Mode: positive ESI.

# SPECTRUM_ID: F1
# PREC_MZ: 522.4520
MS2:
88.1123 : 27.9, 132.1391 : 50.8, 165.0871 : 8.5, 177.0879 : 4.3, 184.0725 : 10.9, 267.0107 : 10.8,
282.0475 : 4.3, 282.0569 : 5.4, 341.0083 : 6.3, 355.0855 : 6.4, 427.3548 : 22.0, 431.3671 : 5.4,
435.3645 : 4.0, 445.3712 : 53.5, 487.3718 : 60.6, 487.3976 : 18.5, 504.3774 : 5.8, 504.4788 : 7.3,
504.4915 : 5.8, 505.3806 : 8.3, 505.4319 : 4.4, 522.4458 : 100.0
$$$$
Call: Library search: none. No formula scored well. Fragments with one fitting formula: 132.1391 C7H18NO+, 88.1123 C5H14N+. Retention 273 s.

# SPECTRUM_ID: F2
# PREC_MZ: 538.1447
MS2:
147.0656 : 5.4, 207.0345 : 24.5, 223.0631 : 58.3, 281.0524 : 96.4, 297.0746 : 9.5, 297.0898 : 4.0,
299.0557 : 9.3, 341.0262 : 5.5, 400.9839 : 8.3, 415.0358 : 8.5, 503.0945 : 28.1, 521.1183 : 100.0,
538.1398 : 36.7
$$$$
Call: Likely siloxane background ion. Confidence 0.95. Retention 282 s.

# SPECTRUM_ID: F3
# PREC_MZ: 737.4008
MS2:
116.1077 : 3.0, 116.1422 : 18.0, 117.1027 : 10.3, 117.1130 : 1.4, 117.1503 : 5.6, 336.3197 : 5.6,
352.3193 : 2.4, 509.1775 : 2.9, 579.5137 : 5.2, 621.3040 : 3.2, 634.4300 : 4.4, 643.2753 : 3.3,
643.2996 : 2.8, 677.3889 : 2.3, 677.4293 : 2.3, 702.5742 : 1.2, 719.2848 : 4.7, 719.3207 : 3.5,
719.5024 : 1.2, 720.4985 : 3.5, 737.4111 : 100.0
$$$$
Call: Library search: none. No formula scored well. Fragments with one fitting formula: 117.1027 C5H13N2O+, 116.1077 C6H14NO+. Retention 285 s.

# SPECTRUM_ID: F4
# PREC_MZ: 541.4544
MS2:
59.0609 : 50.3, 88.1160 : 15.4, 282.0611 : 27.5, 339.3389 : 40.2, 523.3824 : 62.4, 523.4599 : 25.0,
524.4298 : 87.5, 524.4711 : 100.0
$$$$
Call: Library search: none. No formula scored well. Precursor loses NH3 to 524.4298. Fragments with one fitting formula: 59.0609 C2H7N2+. Retention 300 s.

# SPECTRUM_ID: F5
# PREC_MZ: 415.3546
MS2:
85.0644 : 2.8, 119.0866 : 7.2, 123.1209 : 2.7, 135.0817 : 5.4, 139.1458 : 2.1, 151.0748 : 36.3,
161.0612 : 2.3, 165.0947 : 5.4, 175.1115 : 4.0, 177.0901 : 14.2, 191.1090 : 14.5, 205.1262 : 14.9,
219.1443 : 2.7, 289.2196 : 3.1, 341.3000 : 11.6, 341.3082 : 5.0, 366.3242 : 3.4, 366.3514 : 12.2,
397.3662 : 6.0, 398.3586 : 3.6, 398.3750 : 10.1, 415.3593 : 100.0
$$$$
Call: Tentative composition C28H47O2+. This spectrum alone may not be enough to confirm it. Retention 304 s.

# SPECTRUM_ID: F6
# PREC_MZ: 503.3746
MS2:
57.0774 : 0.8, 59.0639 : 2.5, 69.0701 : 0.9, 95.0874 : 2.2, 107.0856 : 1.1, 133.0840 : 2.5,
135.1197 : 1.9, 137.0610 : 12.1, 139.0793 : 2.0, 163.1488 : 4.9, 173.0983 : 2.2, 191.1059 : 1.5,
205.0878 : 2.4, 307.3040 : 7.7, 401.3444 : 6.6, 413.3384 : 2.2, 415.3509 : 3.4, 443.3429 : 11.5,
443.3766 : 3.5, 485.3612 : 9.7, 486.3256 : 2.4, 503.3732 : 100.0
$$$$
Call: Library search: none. No formula scored well. Fragments with one fitting formula: 163.1488 C12H19+, 107.0856 C8H11+, 69.0701 C5H9+. Retention 305 s.

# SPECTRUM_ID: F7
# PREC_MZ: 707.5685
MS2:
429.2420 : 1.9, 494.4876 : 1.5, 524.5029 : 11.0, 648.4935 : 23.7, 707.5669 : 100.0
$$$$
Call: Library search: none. Candidate ion formulas, none certain: C38H80N2O7P+ 0.21. Precursor loses C3H9N to 648.4935. Retention 315 s.

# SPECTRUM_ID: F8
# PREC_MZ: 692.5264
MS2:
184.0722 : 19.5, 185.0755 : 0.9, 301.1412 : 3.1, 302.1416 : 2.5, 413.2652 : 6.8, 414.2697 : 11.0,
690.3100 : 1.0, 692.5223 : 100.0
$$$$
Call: A weak lead: PC 29:0, C37H74NO8P, [M+H]+. Confidence 0.65. Retention 333 s.
Peaks:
- 692.5223 C37H75NO8P+ precursor
- 413.2652 C19H42O7P+
- 301.1412 C11H26O7P+
- 184.0722 C5H15NO4P+

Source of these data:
Run details: method: positive mode QTOF lipidomics; run type: pooled QC
Data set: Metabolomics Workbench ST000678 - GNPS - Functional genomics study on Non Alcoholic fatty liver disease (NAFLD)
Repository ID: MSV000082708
